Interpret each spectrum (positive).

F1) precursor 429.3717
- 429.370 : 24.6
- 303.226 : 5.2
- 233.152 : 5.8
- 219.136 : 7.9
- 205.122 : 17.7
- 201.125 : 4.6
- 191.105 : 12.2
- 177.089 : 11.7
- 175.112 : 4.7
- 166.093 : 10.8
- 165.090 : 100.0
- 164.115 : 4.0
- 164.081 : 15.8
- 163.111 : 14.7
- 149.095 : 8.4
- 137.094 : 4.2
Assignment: Ion C29H49O2+, likely [M+H]+ of C29H48O2; structure open. Class: Prenol lipids. Eluted at 9.9 min.
Candidates for C29H48O2 [M+H]+, with the chance of each: 0.30 C=C(C)CCCC(C)CCCC(C)CCCC1(C)CCc2c(C)c(O)c(C)c(C)c2O1; 0.03 C=C(C)C(CCC(C)CCCC(C)C)CCC1(C)CCc2c(C)c(O)c(C)c(C)c2O1; 0.67 not listed
Assigned peaks: m/z 429.370 precursor; m/z 233.152 C15H21O2+; m/z 219.136 C14H19O2+; m/z 205.122 C13H17O2+; m/z 191.105 C12H15O2+; m/z 177.089 C11H13O2+; m/z 175.112 C12H15O+; m/z 165.090 C10H13O2+; m/z 163.111 C11H15O+; m/z 149.095 C10H13O+; m/z 137.094 C9H13O+

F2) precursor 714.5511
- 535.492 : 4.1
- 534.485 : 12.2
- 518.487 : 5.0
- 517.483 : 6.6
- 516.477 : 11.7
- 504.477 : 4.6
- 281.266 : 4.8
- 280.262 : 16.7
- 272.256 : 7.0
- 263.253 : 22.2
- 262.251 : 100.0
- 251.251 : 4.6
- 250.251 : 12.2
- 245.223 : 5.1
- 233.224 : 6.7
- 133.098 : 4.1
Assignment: Tentatively the lipid HexCer 34:2;O3 (C40H75NO9, [M+H]+). Eluted at 8.7 min.
Assigned peaks: m/z 534.485 C34H64NO3+; m/z 518.487 C34H64NO2+; m/z 516.477 C34H62NO2+; m/z 504.477 C33H62NO2+; m/z 280.262 C18H34NO+; m/z 272.256 C16H34NO2+; m/z 262.251 C18H32N+; m/z 250.251 C17H32N+; m/z 233.224 C17H29+

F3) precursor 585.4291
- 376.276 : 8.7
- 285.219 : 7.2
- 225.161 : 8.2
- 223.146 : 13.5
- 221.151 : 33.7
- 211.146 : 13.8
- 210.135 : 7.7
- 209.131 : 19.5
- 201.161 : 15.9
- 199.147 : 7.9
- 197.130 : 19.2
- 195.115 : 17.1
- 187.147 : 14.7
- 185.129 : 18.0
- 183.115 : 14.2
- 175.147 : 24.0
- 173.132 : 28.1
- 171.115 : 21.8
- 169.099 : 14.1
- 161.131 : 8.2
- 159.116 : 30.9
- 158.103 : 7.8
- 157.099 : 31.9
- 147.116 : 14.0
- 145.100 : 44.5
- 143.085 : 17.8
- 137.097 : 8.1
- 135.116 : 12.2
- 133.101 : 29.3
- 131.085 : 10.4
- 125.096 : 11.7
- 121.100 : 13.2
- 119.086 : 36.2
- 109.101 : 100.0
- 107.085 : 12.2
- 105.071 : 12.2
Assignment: Ion C40H57O3+, likely [M+H]+ of C40H56O3; structure open. Class: Prenol lipids. Eluted at 7.9 min.
Candidates for C40H56O3 [M+H]+, with the chance of each: 0.24 Antheraxanthin, CC(C=CC=C(C)C=CC1=C(C)CC(O)CC1(C)C)=CC=CC=C(C)C=CC=C(C)C=CC12OC1(C)CC(O)CC2(C)C; 0.21 capsanthin, CC(C=CC=C(C)C=CC(=O)C1(C)CC(O)CC1(C)C)=CC=CC=C(C)C=CC=C(C)C=CC1=C(C)CC(O)CC1(C)C; 0.04 CC(=O)CCCC(C)(C)C(=O)C=CC(C)=CC=CC(C)=CC=CC=C(C)C=CC=C(C)C=CC12OC1(C)CCCC2(C)C; 0.51 not listed
Assigned peaks: m/z 285.219 C20H29O+; m/z 225.161 C17H21+; m/z 223.146 C17H19+; m/z 221.151 C14H21O2+; m/z 211.146 C16H19+; m/z 209.131 C16H17+; m/z 199.147 C15H19+; m/z 197.130 C15H17+; m/z 195.115 C15H15+; m/z 187.147 C14H19+; m/z 183.115 C14H15+; m/z 175.147 C13H19+; m/z 173.132 C13H17+; m/z 171.115 C13H15+; m/z 169.099 C13H13+; m/z 161.131 C12H17+; m/z 159.116 C12H15+; m/z 157.099 C12H13+; m/z 147.116 C11H15+; m/z 145.100 C11H13+; m/z 143.085 C11H11+; m/z 137.097 C9H13O+; m/z 135.116 C10H15+; m/z 133.101 C10H13+; m/z 131.085 C10H11+; m/z 125.096 C8H13O+; m/z 121.100 C9H13+; m/z 119.086 C9H11+; m/z 109.101 C8H13+; m/z 107.085 C8H11+; m/z 105.071 C8H9+

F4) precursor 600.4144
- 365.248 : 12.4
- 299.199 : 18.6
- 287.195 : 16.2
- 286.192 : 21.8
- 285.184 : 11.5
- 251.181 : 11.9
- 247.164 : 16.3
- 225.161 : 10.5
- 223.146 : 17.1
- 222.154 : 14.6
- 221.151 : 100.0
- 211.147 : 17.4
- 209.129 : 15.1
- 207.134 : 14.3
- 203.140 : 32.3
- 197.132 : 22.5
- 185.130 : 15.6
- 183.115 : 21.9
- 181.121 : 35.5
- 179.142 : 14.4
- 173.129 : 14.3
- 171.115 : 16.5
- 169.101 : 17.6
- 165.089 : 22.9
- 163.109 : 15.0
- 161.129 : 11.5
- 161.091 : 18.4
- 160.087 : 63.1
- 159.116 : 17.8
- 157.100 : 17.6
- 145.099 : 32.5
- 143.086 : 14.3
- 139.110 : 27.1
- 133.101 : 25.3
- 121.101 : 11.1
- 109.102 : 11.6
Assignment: Small ions: 169.101 C13H13+, 159.116 C12H15+, 157.100 C12H13+, 143.086 C11H11+, 133.101 C10H13+, 121.101 C9H13+. No formula scored well. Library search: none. Eluted at 8.1 min.

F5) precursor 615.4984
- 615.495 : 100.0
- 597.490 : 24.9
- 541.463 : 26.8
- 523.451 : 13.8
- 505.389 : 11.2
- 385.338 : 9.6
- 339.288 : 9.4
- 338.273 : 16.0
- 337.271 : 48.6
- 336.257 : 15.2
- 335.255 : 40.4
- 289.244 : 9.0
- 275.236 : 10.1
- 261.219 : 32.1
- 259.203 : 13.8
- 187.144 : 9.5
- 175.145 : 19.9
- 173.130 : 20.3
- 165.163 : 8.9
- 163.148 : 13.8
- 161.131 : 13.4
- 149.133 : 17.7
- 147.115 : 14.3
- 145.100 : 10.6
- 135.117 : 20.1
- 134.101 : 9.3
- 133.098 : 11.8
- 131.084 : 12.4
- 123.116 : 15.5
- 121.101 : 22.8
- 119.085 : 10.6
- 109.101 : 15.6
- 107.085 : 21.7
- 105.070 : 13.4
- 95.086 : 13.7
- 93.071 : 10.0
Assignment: Best ion formula, uncertain: C39H67O5+. Eluted at 8.6 min.
Assigned peaks: m/z 615.495 precursor; m/z 541.463 C36H61O3+ (C3H6O2 lost); m/z 523.451 C36H59O2+ (C3H8O3 lost); m/z 505.389 C31H53O5+; m/z 339.288 C21H39O3+; m/z 337.271 C21H37O3+; m/z 335.255 C21H35O3+; m/z 275.236 C19H31O+; m/z 261.219 C18H29O+; m/z 259.203 C18H27O+; m/z 165.163 C12H21+; m/z 163.148 C12H19+; m/z 161.131 C12H17+; m/z 149.133 C11H17+; m/z 147.115 C11H15+; m/z 145.100 C11H13+; m/z 135.117 C10H15+; m/z 131.084 C10H11+; m/z 123.116 C9H15+; m/z 121.101 C9H13+; m/z 119.085 C9H11+; m/z 109.101 C8H13+; m/z 107.085 C8H11+; m/z 105.070 C8H9+; m/z 95.086 C7H11+

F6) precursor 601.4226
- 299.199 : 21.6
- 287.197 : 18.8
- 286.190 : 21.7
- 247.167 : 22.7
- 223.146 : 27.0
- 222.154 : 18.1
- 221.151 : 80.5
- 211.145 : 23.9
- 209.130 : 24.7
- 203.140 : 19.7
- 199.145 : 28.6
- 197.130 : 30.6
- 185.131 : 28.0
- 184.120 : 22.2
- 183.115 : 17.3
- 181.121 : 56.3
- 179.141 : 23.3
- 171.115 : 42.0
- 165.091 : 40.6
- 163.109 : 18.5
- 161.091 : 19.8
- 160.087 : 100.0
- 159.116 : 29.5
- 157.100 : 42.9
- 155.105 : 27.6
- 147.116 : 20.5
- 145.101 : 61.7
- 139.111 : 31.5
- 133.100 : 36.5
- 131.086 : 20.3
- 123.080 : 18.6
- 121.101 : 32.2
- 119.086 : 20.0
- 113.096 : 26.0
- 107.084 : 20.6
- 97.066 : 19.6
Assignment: Best ion formula, uncertain: C40H57O4+. Class: Prenol lipids. Eluted at 8.1 min.
Assigned peaks: m/z 299.199 C20H27O2+; m/z 287.197 C19H27O2+; m/z 247.167 C16H23O2+; m/z 223.146 C17H19+; m/z 221.151 C14H21O2+; m/z 209.130 C16H17+; m/z 197.130 C15H17+; m/z 185.131 C14H17+; m/z 183.115 C14H15+; m/z 181.121 C11H17O2+; m/z 179.141 C12H19O+; m/z 171.115 C13H15+; m/z 165.091 C10H13O2+; m/z 159.116 C12H15+; m/z 157.100 C12H13+; m/z 155.105 C9H15O2+; m/z 147.116 C11H15+; m/z 145.101 C11H13+; m/z 139.111 C9H15O+; m/z 133.100 C10H13+; m/z 131.086 C10H11+; m/z 123.080 C8H11O+; m/z 121.101 C9H13+; m/z 119.086 C9H11+; m/z 113.096 C7H13O+; m/z 107.084 C8H11+

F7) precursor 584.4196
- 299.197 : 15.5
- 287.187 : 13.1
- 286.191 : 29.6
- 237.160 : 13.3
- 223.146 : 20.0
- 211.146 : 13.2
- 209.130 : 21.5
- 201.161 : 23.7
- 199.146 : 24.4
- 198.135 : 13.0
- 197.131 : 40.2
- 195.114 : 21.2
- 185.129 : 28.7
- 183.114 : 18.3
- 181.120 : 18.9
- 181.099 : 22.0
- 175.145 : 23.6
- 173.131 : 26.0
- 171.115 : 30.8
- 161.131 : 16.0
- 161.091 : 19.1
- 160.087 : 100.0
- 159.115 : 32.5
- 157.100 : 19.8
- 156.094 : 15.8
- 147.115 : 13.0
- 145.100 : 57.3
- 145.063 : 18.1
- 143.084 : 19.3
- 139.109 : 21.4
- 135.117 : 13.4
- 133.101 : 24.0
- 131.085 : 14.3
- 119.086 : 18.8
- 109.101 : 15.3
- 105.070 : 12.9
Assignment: Small ions: 135.117 C10H15+, 133.101 C10H13+, 131.085 C10H11+, 109.101 C8H13+, 105.070 C8H9+. No formula scored well. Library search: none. Eluted at 8.3 min.

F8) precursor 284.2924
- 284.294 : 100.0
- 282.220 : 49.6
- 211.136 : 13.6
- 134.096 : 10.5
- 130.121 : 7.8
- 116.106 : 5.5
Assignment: Best ion formula, uncertain: C18H38NO+. Eluted at 7.6 min.

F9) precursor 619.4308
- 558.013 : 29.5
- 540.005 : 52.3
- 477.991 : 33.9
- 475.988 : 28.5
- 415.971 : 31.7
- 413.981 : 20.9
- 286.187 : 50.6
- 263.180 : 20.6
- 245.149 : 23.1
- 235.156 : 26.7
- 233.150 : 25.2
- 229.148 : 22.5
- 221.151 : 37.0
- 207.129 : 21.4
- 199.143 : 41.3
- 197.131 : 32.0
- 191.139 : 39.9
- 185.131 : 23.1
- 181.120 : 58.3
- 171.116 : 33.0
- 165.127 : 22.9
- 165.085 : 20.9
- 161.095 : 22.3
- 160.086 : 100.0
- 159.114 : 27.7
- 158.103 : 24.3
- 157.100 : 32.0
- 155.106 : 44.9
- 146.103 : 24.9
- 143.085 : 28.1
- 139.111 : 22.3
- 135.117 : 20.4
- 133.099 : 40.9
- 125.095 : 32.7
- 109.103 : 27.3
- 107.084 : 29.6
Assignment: The ion is C40H59O5+. This scan alone may not settle the call. Some main peaks are unassigned, so the spectrum may be mixed. Eluted at 7.3 min.

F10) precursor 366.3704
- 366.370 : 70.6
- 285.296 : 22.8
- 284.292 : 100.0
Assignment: [M+H]+ of C24H47NO; probably N-cyclohexyloctadecanamide, CCCCCCCCCCCCCCCCCC(=O)NC1CCCCC1 or a near isomer. Class: Fatty Acyls. Eluted at 8.9 min.
Candidates for C24H47NO [M+H]+, with the chance of each: 0.77 N-cyclohexyloctadecanamide, CCCCCCCCCCCCCCCCCC(=O)NC1CCCCC1; 0.23 not listed
Assigned peaks: m/z 366.370 precursor; m/z 284.292 C18H38NO+ (C6H10 lost)

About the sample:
Source: Capsicum annuum
Acquired on: maXis
Preparation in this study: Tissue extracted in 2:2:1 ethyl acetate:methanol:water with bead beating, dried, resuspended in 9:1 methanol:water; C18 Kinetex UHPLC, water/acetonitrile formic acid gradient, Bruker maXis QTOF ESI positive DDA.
Material: fruit
Method: maXis QTOF, C18, positive mode
Title: 3D Nightshade MaXis
